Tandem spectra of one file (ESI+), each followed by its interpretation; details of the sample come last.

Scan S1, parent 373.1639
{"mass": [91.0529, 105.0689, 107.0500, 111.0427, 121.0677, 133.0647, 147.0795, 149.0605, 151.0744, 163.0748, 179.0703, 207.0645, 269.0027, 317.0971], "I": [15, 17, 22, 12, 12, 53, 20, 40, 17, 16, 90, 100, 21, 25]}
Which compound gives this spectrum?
C21H25O6+; most likely C21H24O6 as [M+H]+. No structure assigned. Estimated probability 0.75. Eluted at 6.2 min.
Structure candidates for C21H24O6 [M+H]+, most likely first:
- Licoriphenone, COc1cc(O)c(CC(=O)c2ccc(O)cc2O)c(OC)c1CC=C(C)C 0.16
- none of these 0.84
Peaks:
- 105.0689 C8H9+
- 107.0500 C7H7O+
- 133.0647 C9H9O+
- 147.0795 C10H11O+
- 149.0605 C9H9O2+
- 151.0744 C9H11O2+
- 163.0748 C10H11O2+
- 179.0703 C10H11O3+
- 207.0645 C11H11O4+

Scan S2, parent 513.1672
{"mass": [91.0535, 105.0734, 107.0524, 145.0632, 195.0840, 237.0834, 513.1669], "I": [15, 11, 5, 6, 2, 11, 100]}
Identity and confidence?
Composition C29H30KO6+; not identified further. This ion alone may not settle the call. Eluted at 6.3 min.

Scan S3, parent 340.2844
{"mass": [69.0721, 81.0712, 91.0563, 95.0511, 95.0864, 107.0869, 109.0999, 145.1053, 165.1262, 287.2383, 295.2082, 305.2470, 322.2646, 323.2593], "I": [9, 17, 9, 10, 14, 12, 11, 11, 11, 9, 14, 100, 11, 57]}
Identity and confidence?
C20H38NO3+; most likely C20H34O3 as [M+NH4]+. No structure assigned. This scan alone may not settle the call. Estimated probability 0.89. Eluted at 6.3 min.
Structure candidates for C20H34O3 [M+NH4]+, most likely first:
- 9-(5-heptylfuran-2-yl)nonanoic acid, CCCCCCCc1ccc(CCCCCCCCC(=O)O)o1 0.09
- 9-(5-hexyl-3-methylfuran-2-yl)nonanoic acid, CCCCCCc1cc(C)c(CCCCCCCCC(=O)O)o1 0.06
- none of these 0.85
Peaks:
- 95.0864 C7H11+
- 287.2383 C20H31O+ (2 H2O + NH3 lost)
- 305.2470 C20H33O2+ (H2O + NH3 lost)
- 323.2593 C20H35O3+ (NH3 lost)

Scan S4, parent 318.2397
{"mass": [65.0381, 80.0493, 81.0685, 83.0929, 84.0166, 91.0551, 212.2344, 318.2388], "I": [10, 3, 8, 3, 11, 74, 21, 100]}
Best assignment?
Best ion formula, uncertain: C18H33NNaO2+. This ion alone may not settle the call. Estimated probability 0.87. Eluted at 6.3 min.
Peaks:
- 65.0381 C5H5+
- 91.0551 C7H7+
- 318.2388 precursor

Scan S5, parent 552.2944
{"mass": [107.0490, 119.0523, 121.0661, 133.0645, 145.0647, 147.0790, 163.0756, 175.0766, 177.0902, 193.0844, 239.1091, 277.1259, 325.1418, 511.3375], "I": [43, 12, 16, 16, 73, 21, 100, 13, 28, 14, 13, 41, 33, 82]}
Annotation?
C32H42NO7+; most likely C32H38O7 as [M+NH4]+. No structure assigned. Estimated probability 0.72. Eluted at 6.4 min.
Peaks:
- 107.0490 C7H7O+
- 133.0645 C9H9O+
- 145.0647 C10H9O+
- 163.0756 C10H11O2+
- 175.0766 C11H11O2+
- 177.0902 C11H13O2+
- 325.1418 C20H21O4+

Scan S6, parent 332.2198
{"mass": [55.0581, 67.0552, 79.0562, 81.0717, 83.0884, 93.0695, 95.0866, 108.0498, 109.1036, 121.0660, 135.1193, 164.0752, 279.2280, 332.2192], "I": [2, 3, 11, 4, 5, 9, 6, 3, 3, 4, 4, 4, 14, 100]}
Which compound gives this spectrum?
Composition C18H31NNaO3+; not identified further. This ion alone may not settle the call. Eluted at 6.3 min.

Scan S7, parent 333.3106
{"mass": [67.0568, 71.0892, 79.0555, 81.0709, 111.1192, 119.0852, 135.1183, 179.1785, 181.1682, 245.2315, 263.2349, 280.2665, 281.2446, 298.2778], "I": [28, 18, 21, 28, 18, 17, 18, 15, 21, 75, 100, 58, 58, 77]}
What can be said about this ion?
Best ion formula, uncertain: C18H41N2O3+. This ion alone may not settle the call. Eluted at 6.4 min.

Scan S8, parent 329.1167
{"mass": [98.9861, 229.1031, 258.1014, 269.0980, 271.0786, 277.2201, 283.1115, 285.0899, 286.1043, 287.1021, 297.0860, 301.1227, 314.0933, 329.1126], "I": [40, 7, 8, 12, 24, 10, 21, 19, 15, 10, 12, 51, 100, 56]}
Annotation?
Mass differences fit CO to 301.1227, CH2O2 to 283.1115. Eluted at 6.4 min.

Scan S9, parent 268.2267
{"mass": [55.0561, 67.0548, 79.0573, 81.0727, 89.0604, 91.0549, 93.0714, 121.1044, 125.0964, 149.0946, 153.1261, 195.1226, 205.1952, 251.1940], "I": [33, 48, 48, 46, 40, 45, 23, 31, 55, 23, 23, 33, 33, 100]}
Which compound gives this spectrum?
Composition C16H30NO2+; not identified further. This scan alone may not settle the call. Some main peaks are unassigned, so the spectrum may be mixed. Eluted at 6.2 min.

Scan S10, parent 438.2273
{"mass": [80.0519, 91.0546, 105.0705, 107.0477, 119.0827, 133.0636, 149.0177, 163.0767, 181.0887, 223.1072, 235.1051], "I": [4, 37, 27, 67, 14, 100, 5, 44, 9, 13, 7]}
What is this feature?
Best ion formula, uncertain: C26H32NO5+. This scan alone may not settle the call. Eluted at 6.3 min.

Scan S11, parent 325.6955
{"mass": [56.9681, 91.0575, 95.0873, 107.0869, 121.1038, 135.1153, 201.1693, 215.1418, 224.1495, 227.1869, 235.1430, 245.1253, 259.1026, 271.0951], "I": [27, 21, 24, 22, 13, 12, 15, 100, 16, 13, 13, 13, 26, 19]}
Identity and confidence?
Not annotated. Eluted at 6.3 min.

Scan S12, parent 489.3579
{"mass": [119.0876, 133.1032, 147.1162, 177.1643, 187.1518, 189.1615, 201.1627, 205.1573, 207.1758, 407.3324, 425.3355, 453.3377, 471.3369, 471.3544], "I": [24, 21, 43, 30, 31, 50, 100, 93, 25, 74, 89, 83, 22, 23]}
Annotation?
Composition C30H49O5+; not identified further. This scan alone may not settle the call. Eluted at 6.3 min.

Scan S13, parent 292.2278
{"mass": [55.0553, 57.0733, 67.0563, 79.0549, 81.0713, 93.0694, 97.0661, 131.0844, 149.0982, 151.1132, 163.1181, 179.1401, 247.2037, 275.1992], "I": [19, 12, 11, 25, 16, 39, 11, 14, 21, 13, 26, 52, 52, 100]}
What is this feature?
Best ion formula, uncertain: C18H30NO2+. This scan alone may not settle the call. Eluted at 6.2 min.

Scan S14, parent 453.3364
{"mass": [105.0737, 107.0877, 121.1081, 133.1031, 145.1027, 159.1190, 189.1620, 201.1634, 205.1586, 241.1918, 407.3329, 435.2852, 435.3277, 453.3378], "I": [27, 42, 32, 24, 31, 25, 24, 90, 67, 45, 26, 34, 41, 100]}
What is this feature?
Composition C30H45O3+; not identified further. Eluted at 6.3 min.

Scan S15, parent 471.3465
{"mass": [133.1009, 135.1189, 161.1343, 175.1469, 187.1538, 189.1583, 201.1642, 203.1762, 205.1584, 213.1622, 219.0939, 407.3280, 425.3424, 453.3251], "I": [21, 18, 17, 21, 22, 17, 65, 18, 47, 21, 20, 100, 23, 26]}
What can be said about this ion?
Composition C30H47O4+; not identified further. This scan alone may not settle the call. Eluted at 6.3 min.

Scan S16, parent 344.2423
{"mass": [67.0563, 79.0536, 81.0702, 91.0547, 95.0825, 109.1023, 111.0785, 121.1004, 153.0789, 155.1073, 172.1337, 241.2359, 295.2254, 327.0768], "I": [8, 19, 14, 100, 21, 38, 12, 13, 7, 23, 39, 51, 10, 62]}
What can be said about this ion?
Best ion formula, uncertain: C18H34NO5+. Estimated probability 0.63. Eluted at 6.3 min.
Peaks:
- 79.0536 C6H7+
- 81.0702 C6H9+
- 91.0547 C7H7+
- 109.1023 C8H13+
- 121.1004 C9H13+
- 155.1073 C9H15O2+
- 172.1337 C9H18NO2+

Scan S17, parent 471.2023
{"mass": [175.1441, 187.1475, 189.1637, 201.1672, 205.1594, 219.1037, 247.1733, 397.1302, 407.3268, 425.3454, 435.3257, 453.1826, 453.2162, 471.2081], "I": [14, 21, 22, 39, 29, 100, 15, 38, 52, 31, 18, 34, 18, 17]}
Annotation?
Best ion formula, uncertain: C26H31O8+. Eluted at 6.3 min.

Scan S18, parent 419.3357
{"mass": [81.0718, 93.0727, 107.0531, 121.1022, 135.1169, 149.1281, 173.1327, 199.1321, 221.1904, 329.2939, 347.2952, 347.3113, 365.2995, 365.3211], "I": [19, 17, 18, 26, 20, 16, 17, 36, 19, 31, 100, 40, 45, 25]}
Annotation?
Best ion formula, uncertain: C23H47O6+. This scan alone may not settle the call. Eluted at 6.3 min.

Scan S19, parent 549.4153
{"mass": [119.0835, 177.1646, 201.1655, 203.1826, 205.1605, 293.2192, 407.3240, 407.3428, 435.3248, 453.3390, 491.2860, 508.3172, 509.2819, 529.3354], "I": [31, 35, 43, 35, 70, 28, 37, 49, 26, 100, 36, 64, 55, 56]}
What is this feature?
Best ion formula, uncertain: C33H57O6+. Some main peaks are unassigned, so the spectrum may be mixed. Eluted at 6.3 min.

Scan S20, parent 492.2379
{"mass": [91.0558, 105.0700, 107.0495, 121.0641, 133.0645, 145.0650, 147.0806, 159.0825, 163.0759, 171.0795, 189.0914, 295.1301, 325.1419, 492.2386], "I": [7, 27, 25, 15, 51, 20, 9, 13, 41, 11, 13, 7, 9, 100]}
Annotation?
C29H34NO6+; most likely C29H30O6 as [M+NH4]+. No structure assigned. Estimated probability 0.95. Eluted at 6.3 min.
Structure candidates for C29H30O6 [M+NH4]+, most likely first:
- c1ccc(OCC2CO2)c(Cc2cccc(Cc3ccccc3OCC3CO3)c2OCC2CO2)c1 0.09
- CC(c1ccc(OCC2CO2)cc1)(c1ccc(OCC2CO2)cc1)c1ccc(OCC2CO2)cc1 0.06
- c1cc(OCC2CO2)ccc1Cc1ccc(Cc2ccc(OCC3CO3)cc2)c(OCC2CO2)c1 0.04
- none of these 0.81
Peaks:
- 105.0700 C8H9+
- 107.0495 C7H7O+
- 121.0641 C8H9O+
- 133.0645 C9H9O+
- 145.0650 C10H9O+
- 147.0806 C10H11O+
- 163.0759 C10H11O2+
- 171.0795 C12H11O+
- 189.0914 C12H13O2+
- 325.1419 C20H21O4+
- 492.2386 precursor

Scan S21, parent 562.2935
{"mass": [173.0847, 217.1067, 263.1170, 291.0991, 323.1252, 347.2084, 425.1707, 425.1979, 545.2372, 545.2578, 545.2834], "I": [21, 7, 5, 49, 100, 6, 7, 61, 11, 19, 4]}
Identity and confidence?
Ranked ion formulas (unconfirmed): C30H45NO7P+ (89% of fragment height). Eluted at 6.2 min.

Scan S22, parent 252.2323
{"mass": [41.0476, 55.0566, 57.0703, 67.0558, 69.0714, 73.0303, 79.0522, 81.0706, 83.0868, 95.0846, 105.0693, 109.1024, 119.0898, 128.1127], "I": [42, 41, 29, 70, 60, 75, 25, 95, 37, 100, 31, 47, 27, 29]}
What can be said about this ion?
Composition C16H30NO+; not identified further. This ion alone may not settle the call. Some main peaks are unassigned, so the spectrum may be mixed. Eluted at 6.2 min.

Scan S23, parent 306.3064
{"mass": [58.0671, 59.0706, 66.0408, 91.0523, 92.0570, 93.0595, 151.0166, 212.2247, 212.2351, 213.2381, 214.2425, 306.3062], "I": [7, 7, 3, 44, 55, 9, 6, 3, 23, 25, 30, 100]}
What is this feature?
Best ion formula, uncertain: C21H38N+. What was isolated is the M+2 isotope of that ion. Eluted at 6.3 min.

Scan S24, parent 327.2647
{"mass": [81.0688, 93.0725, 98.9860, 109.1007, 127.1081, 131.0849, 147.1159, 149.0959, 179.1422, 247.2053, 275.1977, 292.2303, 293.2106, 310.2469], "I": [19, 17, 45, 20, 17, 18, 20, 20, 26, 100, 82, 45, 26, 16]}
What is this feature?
Best ion formula, uncertain: C18H35N2O3+. This spectrum alone may not be enough to confirm it. Eluted at 6.3 min.

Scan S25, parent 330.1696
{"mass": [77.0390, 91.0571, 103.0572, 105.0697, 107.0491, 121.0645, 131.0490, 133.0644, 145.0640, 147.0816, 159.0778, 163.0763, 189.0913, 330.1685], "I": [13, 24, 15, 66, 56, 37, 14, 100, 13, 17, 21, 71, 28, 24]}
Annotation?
[M+NH4]+ of C19H20O4; a weak lead is c1cc(OCC2CO2)ccc1Cc1ccc(OCC2CO2)cc1 or something close to it. Estimated probability 0.56. Eluted at 6.2 min.
Structure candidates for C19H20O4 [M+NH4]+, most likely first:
- c1cc(OCC2CO2)ccc1Cc1ccc(OCC2CO2)cc1 0.30
- c1ccc(OCC2CO2)c(Cc2ccccc2OCC2CO2)c1 0.12
- c1ccc(OCC2CO2)c(Cc2ccc(OCC3CO3)cc2)c1 0.07
- none of these 0.51
Peaks:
- 77.0390 C6H5+
- 105.0697 C8H9+
- 107.0491 C7H7O+
- 121.0645 C8H9O+
- 131.0490 C9H7O+
- 133.0644 C9H9O+
- 145.0640 C10H9O+
- 147.0816 C10H11O+
- 163.0763 C10H11O2+
- 189.0913 C12H13O2+
- 330.1685 precursor

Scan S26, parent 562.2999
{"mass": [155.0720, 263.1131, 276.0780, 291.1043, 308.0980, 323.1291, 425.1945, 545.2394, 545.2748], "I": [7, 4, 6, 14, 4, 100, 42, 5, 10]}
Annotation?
Best ion formula, uncertain: C30H44NO9+. Some main peaks are unassigned, so the spectrum may be mixed. Eluted at 6.2 min.

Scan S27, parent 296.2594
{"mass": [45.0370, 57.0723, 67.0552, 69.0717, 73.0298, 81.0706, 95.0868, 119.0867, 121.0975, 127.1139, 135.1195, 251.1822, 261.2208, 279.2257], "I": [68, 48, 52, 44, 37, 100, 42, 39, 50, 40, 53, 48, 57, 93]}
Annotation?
Best ion formula, uncertain: C18H34NO2+. Some main peaks are unassigned, so the spectrum may be mixed. Eluted at 6.2 min.

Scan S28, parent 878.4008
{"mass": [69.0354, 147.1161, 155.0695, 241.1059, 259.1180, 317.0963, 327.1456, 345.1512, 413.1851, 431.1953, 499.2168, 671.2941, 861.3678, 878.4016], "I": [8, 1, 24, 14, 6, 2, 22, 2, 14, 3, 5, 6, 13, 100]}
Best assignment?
Best ion formula, uncertain: C40H64NO20+. Estimated probability 0.58. Eluted at 6.3 min.
Peaks:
- 147.1161 C11H15+
- 155.0695 C8H11O3+
- 241.1059 C12H17O5+
- 259.1180 C12H19O6+
- 317.0963 C24H13O+
- 327.1456 C16H23O7+
- 413.1851 C23H27NO6+•
- 431.1953 C23H29NO7+•
- 499.2168 C24H35O11+
- 878.4016 precursor

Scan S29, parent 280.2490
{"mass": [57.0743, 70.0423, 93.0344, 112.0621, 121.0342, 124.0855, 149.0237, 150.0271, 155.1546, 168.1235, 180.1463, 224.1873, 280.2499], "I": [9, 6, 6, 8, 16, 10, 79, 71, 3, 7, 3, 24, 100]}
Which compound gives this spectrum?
Best ion formula, uncertain: C15H30N5+. Some main peaks are unassigned, so the spectrum may be mixed. Eluted at 6.2 min.

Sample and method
Source given for the study: unidentified soil organisms
Instrument: TripleTOF 5600
Method: positive mode, TripleTOF 5600
Material: soil
Data set: Nitrogen deposition soil samples
Tags: untargeted soil metabolomics
